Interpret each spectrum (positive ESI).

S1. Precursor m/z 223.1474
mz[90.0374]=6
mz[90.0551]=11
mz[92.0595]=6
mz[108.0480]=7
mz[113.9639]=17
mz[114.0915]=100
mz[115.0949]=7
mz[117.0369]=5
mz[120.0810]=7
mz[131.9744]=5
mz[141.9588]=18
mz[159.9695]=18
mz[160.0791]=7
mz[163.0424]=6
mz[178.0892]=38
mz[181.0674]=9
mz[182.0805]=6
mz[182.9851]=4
Neutral losses: C2H7N to 178.0892. Low-mass fragments fit 90.0551 C3H8NO2+. Candidate ion formulas, none certain: C9H23N2O2S+, score 0.42. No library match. Observed at 0.6 min.

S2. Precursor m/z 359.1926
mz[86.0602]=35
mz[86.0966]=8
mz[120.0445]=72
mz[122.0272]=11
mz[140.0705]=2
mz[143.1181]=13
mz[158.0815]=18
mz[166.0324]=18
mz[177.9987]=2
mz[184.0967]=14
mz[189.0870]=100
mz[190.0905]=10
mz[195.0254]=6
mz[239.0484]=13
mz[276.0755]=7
Low-mass fragments fit 158.0815 C7H12NO3+, 143.1181 C7H15N2O+, 86.0966 C5H12N+, 86.0602 C4H8NO+. No formula scored well. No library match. Observed at 0.6 min.

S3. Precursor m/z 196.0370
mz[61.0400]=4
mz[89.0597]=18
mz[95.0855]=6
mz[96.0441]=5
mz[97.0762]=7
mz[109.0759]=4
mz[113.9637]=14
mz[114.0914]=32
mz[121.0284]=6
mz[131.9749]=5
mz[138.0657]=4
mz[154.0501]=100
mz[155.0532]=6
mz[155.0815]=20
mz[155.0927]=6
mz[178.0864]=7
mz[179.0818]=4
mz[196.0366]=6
Ion formula probably C7H11KNO3+. This ion alone may not settle the call. Observed at 0.6 min.

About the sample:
Organism or sample type: Rattus norvegicus
Mass spectrometer: Q Exactive
Preparation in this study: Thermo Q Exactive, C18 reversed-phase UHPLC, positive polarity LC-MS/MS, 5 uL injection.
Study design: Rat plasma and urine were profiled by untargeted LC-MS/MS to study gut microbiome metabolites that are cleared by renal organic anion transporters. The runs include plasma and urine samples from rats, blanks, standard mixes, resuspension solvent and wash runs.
This injection: method: C18 RP-UHPLC, Q Exactive, positive mode; material: urine
